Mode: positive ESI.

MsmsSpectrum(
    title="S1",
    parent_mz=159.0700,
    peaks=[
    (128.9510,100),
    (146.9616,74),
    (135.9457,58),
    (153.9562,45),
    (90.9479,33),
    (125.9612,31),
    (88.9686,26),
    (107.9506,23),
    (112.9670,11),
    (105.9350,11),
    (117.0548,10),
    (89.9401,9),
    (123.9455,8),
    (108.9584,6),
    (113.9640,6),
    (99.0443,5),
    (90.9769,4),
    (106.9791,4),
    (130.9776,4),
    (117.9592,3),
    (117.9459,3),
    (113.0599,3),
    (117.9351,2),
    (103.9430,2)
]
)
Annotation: Reads as inorganic or metal-containing ion. Elutes at 0.5 min.

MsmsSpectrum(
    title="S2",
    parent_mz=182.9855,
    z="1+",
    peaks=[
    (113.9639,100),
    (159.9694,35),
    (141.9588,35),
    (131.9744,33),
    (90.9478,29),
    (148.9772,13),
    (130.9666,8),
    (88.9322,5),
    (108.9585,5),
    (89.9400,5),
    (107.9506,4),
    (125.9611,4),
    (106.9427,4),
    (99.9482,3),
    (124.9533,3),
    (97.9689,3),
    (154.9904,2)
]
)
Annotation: Probably not a sample metabolite as such: iron adduct ion, FeC5H7N2O2+. Elutes at 0.5 min.

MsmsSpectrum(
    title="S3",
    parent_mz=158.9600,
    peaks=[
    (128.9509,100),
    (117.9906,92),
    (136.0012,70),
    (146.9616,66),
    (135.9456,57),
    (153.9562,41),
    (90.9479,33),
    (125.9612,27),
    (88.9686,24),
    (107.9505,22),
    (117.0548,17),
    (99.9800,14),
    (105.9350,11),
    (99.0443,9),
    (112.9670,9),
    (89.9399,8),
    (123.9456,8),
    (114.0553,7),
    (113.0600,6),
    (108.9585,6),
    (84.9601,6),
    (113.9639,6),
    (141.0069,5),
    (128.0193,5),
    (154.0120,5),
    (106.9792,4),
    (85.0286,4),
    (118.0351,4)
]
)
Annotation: Reads as inorganic or metal-containing ion. This scan alone may not settle the call. Elutes at 0.5 min.

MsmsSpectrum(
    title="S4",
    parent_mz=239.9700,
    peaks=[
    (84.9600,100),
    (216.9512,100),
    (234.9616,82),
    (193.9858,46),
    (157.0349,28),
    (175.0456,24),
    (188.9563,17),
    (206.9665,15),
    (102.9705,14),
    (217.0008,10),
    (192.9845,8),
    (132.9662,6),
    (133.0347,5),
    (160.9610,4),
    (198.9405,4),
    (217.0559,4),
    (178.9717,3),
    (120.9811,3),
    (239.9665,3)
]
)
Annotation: Reads as inorganic or metal-containing ion. Elutes at 0.5 min.

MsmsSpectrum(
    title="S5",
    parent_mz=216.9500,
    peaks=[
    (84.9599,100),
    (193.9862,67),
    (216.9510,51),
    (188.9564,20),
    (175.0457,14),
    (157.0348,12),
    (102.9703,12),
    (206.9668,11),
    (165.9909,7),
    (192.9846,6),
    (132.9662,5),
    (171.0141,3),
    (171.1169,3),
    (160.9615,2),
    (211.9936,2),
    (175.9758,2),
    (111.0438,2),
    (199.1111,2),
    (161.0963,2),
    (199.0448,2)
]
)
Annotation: Reads as inorganic or metal-containing ion. This scan alone may not settle the call. Elutes at 0.5 min.

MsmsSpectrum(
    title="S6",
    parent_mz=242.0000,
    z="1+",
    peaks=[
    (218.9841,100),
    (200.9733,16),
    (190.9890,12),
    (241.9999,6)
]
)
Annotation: Reads as inorganic or metal-containing ion. Elutes at 0.6 min.

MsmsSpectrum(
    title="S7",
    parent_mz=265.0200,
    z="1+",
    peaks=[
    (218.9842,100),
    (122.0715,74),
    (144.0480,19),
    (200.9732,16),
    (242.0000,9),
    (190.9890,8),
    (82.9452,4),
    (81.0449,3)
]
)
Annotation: Reads as inorganic or metal-containing ion. This scan alone may not settle the call. Elutes at 0.6 min.

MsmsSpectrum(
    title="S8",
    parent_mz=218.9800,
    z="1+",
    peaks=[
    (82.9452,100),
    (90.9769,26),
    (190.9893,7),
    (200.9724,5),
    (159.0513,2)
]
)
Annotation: Reads as inorganic or metal-containing ion. Elutes at 0.6 min.

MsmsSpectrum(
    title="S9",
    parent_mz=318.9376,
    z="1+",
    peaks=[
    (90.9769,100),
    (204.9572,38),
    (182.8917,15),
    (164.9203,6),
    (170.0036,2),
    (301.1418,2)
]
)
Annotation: Reads as inorganic or metal-containing ion. Elutes at 0.6 min.

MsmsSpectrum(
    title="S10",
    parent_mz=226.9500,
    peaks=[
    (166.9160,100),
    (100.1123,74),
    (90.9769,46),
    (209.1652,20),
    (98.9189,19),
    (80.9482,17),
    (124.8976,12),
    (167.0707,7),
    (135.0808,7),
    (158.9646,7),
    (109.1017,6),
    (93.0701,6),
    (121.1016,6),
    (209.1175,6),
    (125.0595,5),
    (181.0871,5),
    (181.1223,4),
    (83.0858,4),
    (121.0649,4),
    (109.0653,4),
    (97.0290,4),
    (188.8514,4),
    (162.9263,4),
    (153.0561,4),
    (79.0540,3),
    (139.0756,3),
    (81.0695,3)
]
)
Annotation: Reads as inorganic or metal-containing ion. This scan alone may not settle the call. Elutes at 0.6 min.

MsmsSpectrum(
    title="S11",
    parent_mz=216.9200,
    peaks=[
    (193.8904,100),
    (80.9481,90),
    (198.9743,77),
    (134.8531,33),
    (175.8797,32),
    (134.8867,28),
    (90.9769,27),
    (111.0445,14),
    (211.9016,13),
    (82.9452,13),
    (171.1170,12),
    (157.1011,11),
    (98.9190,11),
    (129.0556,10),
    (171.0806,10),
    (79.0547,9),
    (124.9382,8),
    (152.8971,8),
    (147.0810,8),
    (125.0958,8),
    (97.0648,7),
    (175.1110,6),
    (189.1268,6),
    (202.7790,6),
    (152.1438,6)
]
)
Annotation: Reads as inorganic or metal-containing ion. This scan alone may not settle the call. Elutes at 0.6 min.

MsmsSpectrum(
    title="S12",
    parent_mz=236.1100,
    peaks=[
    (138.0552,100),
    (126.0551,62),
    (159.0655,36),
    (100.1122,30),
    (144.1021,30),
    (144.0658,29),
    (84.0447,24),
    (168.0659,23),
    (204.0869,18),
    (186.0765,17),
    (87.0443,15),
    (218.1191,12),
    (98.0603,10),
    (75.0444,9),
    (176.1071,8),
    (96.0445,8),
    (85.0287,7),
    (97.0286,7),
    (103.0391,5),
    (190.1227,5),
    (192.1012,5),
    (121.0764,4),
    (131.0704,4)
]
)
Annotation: By mass alone: 98.0603 C5H8NO+, 96.0445 C5H6NO+, 84.0447 C4H6NO+. Elutes at 0.6 min.

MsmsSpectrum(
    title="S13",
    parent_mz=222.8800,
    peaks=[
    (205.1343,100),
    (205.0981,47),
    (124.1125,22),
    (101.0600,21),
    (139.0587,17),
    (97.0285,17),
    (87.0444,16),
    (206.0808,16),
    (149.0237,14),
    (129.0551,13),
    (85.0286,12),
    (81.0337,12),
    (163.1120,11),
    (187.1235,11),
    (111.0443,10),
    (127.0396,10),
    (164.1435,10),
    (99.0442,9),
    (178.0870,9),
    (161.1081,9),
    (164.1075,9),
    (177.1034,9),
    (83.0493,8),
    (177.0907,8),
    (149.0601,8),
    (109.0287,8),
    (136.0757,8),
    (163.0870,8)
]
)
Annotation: Unassigned. Elutes at 0.6 min.

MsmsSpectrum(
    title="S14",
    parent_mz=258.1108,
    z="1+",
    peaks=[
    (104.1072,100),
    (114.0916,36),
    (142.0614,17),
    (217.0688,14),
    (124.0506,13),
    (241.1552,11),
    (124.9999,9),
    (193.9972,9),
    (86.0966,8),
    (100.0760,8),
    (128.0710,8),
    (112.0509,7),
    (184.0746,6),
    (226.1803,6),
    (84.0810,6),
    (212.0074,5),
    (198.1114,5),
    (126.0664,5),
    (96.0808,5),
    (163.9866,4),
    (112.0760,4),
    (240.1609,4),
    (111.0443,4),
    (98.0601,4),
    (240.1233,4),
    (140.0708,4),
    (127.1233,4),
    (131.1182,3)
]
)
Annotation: Ion formula C8H21NO6P+; adduct and structure open. This scan alone may not settle the call. Elutes at 0.6 min.
Fragment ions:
- 184.0746 = C5H15NO4P+
- 128.0710 = C6H10NO2+
- 124.9999 = C2H6O4P+
- 114.0916 = C6H12NO+
- 112.0760 = C6H10NO+
- 104.1072 = C5H14NO+
- 100.0760 = C5H10NO+
- 96.0808 = C6H10N+
- 86.0966 = C5H12N+
- 84.0810 = C5H10N+

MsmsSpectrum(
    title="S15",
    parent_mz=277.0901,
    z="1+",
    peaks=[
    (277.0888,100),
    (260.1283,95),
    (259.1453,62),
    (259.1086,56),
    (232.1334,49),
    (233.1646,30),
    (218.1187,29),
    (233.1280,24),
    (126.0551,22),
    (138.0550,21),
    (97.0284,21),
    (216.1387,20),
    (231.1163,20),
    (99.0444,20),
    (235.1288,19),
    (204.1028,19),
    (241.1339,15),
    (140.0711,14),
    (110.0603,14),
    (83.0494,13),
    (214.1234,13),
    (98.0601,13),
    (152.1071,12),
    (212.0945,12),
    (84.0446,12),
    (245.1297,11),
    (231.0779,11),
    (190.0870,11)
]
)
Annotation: By mass alone: 140.0711 C7H10NO2+, 138.0550 C7H8NO2+, 126.0551 C6H8NO2+, 110.0603 C6H8NO+, 99.0444 C5H7O2+, 98.0601 C5H8NO+, 97.0284 C5H5O2+, 84.0446 C4H6NO+, 83.0494 C5H7O+. Elutes at 0.6 min.

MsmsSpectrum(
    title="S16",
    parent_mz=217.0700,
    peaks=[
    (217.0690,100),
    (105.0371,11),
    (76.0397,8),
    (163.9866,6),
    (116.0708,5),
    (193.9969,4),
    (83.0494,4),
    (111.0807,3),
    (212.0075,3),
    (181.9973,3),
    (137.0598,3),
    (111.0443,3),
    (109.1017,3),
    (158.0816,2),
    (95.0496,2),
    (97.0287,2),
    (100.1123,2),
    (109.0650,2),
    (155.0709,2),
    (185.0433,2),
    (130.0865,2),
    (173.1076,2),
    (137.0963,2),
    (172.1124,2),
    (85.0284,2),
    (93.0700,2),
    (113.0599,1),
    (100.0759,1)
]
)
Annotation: Reads as inorganic or metal-containing ion. This scan alone may not settle the call. Elutes at 0.6 min.

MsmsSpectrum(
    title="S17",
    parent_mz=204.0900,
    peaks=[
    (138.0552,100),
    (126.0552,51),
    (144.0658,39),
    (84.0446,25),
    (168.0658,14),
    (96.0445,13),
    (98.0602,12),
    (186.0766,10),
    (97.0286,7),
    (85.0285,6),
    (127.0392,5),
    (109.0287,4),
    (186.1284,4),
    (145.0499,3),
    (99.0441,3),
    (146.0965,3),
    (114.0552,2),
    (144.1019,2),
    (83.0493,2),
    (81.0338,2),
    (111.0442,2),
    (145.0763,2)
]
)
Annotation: By mass alone: 138.0552 C7H8NO2+, 98.0602 C5H8NO+, 96.0445 C5H6NO+, 84.0446 C4H6NO+. Elutes at 0.7 min.

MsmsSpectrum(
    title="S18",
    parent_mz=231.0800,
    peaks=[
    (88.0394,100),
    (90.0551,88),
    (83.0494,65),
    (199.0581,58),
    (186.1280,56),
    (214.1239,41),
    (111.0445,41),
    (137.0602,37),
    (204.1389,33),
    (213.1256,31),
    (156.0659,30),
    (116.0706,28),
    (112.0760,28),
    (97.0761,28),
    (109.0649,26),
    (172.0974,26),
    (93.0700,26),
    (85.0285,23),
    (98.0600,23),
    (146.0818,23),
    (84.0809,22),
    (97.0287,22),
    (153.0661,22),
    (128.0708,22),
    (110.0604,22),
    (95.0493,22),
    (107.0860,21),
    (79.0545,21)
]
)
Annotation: By mass alone: 172.0974 C8H14NO3+, 156.0659 C7H10NO3+, 153.0661 C7H9N2O2+, 146.0818 C6H12NO3+, 128.0708 C6H10NO2+, 116.0706 C5H10NO2+, 112.0760 C6H10NO+, 111.0445 C6H7O2+, 110.0604 C6H8NO+, 109.0649 C7H9O+, 107.0860 C8H11+, 97.0761 C5H9N2+, 97.0287 C5H5O2+, 95.0493 C6H7O+, 93.0700 C7H9+, 90.0551 C3H8NO2+, 88.0394 C3H6NO2+, 85.0285 C4H5O2+, 84.0809 C5H10N+, 83.0494 C5H7O+, 79.0545 C6H7+. Ranked ion formulas (unconfirmed): C9H15N2O3S+ (73% of fragment height). Elutes at 0.7 min.

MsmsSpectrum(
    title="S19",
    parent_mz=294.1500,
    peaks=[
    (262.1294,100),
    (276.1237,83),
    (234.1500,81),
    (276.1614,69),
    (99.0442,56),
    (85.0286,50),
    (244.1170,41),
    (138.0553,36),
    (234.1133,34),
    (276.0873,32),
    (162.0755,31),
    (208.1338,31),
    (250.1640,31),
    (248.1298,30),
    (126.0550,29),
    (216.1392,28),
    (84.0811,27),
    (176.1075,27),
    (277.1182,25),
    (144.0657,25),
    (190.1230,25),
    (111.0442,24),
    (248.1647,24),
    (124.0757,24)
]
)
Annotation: By mass alone: 144.0657 C6H10NO3+, 138.0553 C7H8NO2+, 111.0442 C6H7O2+, 99.0442 C5H7O2+, 85.0286 C4H5O2+, 84.0811 C5H10N+. Elutes at 0.7 min.

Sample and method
Source given for the study: environmental samples
Mass spectrometer: Q Exactive
Run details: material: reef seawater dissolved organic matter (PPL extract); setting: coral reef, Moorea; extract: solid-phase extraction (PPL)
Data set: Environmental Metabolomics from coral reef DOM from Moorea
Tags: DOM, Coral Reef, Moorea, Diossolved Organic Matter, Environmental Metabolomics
